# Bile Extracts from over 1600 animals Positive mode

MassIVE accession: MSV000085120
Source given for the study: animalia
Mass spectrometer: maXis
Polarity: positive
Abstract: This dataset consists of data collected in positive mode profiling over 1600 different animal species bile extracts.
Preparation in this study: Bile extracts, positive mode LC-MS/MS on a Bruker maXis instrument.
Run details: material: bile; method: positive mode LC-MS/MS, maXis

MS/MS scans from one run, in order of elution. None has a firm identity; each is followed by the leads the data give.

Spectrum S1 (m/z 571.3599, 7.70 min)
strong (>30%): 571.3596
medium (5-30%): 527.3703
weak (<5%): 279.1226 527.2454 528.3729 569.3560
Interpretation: Best ion formula, uncertain: C32H52NaO7+.
Peaks:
- 279.1226 = C15H19O5+
- 527.3703 = C31H52NaO5+

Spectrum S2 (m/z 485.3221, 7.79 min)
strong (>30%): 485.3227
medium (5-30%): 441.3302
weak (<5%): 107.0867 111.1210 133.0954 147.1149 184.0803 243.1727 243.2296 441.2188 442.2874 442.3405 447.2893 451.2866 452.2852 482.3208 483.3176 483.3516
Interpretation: Precursor loses CO2 to 441.3302. Small ions: 133.0954 C5H13N2O2+, 107.0867 C8H11+.

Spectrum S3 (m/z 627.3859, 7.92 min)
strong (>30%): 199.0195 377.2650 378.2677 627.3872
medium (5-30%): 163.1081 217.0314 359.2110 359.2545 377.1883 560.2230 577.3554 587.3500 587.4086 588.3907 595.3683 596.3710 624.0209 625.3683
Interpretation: Best ion formula, uncertain: C35H56NaO8+. This scan alone may not settle the call.
Peaks:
- 163.1081 = C9H16NaO+
- 199.0195 = C6H8NaO6+
- 377.1883 = C19H30NaO6+
- 627.3872 = precursor

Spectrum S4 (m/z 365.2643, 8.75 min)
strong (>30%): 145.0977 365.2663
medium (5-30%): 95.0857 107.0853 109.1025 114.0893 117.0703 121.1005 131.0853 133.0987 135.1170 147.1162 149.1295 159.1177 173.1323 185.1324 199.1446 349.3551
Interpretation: Small ions: 135.1170 C10H15+, 117.0703 C9H9+, 109.1025 C8H13+, 95.0857 C7H11+.

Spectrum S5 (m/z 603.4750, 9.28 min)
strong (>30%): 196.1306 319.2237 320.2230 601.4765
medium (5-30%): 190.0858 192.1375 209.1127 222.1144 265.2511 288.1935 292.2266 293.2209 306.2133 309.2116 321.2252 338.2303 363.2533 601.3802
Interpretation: Unassigned.

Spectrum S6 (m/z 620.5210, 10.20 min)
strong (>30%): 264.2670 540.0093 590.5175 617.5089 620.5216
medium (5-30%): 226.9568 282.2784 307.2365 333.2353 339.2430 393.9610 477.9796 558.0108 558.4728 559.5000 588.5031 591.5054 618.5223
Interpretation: Best ion formula, uncertain: C38H70NO5+.

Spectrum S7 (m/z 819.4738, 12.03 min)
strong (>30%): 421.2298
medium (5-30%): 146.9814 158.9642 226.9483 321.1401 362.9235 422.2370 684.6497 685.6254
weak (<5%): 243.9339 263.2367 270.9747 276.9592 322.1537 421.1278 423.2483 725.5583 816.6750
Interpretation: Best ion formula, uncertain: C36H78NaO14P2+.
Peaks:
- 263.2367 = C18H31O+
